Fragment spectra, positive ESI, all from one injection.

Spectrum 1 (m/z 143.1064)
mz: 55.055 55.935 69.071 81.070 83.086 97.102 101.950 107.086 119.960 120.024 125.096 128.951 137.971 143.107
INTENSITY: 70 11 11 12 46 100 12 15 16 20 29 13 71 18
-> [M+H]+ of C8H14O2; best candidate, uncertain: gamma-Octanolactone, CCCCC1CCC(=O)O1. Class: Lactones. RT 1511 s.
Assigned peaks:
m/z 55.055 C4H7+ (loss of C4H8O2)
m/z 69.071 C5H9+ (loss of C3H6O2)
m/z 81.070 C6H9+ (loss of C2H6O2)
m/z 83.086 C6H11+ (loss of C2H4O2)
m/z 97.102 C7H13+ (loss of CH2O2)
m/z 107.086 C8H11+ (loss of 2 H2O)
m/z 125.096 C8H13O+ (loss of H2O)
m/z 143.107 C8H15O2+ (precursor)
Structure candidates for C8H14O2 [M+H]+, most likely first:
gamma-Octanolactone, CCCCC1CCC(=O)O1 0.51
CCCC1CCCC(=O)O1 0.17
other 0.32

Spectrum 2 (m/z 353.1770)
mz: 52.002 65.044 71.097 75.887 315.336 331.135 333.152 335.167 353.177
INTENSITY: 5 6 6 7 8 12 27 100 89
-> Mass differences fit H2O to 335.167. Ranked ion formulas (unconfirmed): C20H22FN4O+ (score 0.50, explains 49%). If right, neutral C20H21FN4O, [M+H]+. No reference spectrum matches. RT 2064 s.

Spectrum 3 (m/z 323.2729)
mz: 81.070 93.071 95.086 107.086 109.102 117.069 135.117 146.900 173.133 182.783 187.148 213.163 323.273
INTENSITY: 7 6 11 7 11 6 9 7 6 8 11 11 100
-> Tentative composition C24H35+. RT 2079 s.
Assigned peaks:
m/z 81.070 C6H9+
m/z 93.071 C7H9+
m/z 95.086 C7H11+
m/z 107.086 C8H11+
m/z 109.102 C8H13+
m/z 135.117 C10H15+ (loss of C14H20)
m/z 173.133 C13H17+ (loss of C11H18)
m/z 213.163 C16H21+ (loss of C8H14)
m/z 323.273 C24H35+ (precursor)

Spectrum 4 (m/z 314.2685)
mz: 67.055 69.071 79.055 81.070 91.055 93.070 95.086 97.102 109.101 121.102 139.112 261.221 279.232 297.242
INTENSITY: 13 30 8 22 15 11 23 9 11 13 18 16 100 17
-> C18H36NO3+; most likely C18H32O3 as [M+NH4]+. No structure assigned. RT 2113 s.
Assigned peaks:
m/z 67.055 C5H7+
m/z 69.071 C5H9+
m/z 79.055 C6H7+
m/z 81.070 C6H9+
m/z 91.055 C7H7+
m/z 93.070 C7H9+
m/z 95.086 C7H11+
m/z 97.102 C7H13+
m/z 109.101 C8H13+
m/z 121.102 C9H13+ (loss of C9H23NO3)
m/z 139.112 C9H15O+ (loss of C9H21NO2)
m/z 261.221 C18H29O+ (loss of 2 H2O + NH3)
m/z 279.232 C18H31O2+ (loss of H2O + NH3)

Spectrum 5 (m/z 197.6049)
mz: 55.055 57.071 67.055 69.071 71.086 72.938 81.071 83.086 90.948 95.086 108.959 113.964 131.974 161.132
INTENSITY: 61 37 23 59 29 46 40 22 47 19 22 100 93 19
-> Formula: undetermined. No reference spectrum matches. RT 2266 s.

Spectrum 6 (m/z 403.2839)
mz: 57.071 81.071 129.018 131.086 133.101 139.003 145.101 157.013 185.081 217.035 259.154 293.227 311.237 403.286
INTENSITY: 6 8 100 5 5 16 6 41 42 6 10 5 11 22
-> Fragments with one fitting formula: 145.101 C11H13+, 133.101 C10H13+, 81.071 C6H9+. Formula: undetermined. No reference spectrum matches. RT 2292 s.

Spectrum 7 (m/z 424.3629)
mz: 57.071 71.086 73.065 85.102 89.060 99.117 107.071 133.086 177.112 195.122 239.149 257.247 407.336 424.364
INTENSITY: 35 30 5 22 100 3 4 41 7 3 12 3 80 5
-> [M+NH4]+ of C22H46O6; probably Laureth-5, CCCCCCCCCCCCOCCOCCOCCOCCOCCO or a near isomer. Class: Organooxygen compounds. RT 2307 s.
Assigned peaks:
m/z 57.071 C4H9+
m/z 71.086 C5H11+
m/z 73.065 C4H9O+
m/z 85.102 C6H13+
m/z 107.071 C4H11O3+
m/z 239.149 C10H23O6+ (loss of C12H27N)
m/z 424.364 C22H50NO6+ (precursor)
Structure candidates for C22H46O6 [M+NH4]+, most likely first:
Laureth-5, CCCCCCCCCCCCOCCOCCOCCOCCOCCO 0.75
other 0.25

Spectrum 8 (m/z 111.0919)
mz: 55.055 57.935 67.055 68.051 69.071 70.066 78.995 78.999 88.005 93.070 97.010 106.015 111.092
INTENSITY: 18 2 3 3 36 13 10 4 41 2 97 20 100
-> Tentative composition C6H11N2+. RT 2523 s.

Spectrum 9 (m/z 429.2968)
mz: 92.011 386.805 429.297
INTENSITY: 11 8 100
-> [M+K]+ of C22H46O5; a weak lead is 2-[2-[2-(2-tetradecoxyethoxy)ethoxy]ethoxy]ethanol, CCCCCCCCCCCCCCOCCOCCOCCOCCO or something close to it. This ion alone may not settle the call. RT 2608 s.

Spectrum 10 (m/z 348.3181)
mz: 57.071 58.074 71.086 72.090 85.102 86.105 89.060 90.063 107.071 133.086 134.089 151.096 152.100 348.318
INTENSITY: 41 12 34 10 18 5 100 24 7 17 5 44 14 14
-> [M+H]+ of C20H42O4; a weak lead is 2-[2-(2-tetradecoxyethoxy)ethoxy]ethanol, CCCCCCCCCCCCCCOCCOCCOCCO or something close to it. Class: Organooxygen compounds. What was isolated is the M+1 isotope of that ion. RT 2627 s.

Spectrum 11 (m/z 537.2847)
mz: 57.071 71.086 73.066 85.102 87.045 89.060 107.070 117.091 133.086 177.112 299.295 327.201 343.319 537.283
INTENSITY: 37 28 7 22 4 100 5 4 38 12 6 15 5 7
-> Fragments with one fitting formula: 133.086 C6H13O3+, 107.070 C4H11O3+, 89.060 C4H9O2+, 85.102 C6H13+. Often a marker: 133.086 (polyethylene glycol unit), 89.060 (polyethylene glycol unit); isomers are possible. Formula: undetermined. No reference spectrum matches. RT 2729 s.

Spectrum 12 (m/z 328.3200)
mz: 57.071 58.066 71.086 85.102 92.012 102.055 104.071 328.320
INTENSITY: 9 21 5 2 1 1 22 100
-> [M+H]+ of C20H41NO2; probably carboxymethyl-hexadecyl-dimethylazanium, CCCCCCCCCCCCCCCC[N+](C)(C)CC(=O)[O-] or a near isomer. Class: Carboxylic acids and derivatives. RT 2748 s.
Assigned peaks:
m/z 57.071 C4H9+
m/z 58.066 C3H8N+
m/z 71.086 C5H11+
m/z 85.102 C6H13+
m/z 104.071 C4H10NO2+
m/z 328.320 C20H42NO2+ (precursor)
Structure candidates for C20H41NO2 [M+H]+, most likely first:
carboxymethyl-hexadecyl-dimethylazanium, CCCCCCCCCCCCCCCC[N+](C)(C)CC(=O)[O-] 0.81
other 0.19

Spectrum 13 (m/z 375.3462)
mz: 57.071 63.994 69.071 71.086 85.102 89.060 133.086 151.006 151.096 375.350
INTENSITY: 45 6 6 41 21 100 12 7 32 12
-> [M+H]+ of C22H46O4; a weak lead is 1-[2-[2-(2-butoxyethoxy)ethoxy]ethoxy]dodecane, CCCCCCCCCCCCOCCOCCOCCOCCCC or something close to it. Class: Organooxygen compounds. RT 2876 s.
Assigned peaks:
m/z 57.071 C4H9+
m/z 69.071 C5H9+
m/z 71.086 C5H11+
m/z 85.102 C6H13+
m/z 151.096 C6H15O4+
m/z 375.350 C22H47O4+ (precursor)
Structure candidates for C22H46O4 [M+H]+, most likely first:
1-[2-[2-(2-butoxyethoxy)ethoxy]ethoxy]dodecane, CCCCCCCCCCCCOCCOCCOCCOCCCC 0.61
2-[2-(2-hexadecoxyethoxy)ethoxy]ethanol, CCCCCCCCCCCCCCCCOCCOCCOCCO 0.09
other 0.30

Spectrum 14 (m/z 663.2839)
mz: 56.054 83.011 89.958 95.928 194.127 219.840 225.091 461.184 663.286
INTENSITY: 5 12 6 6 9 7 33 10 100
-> Formula: undetermined. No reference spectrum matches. RT 2947 s.

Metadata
Acquired on: Q Exactive
Sample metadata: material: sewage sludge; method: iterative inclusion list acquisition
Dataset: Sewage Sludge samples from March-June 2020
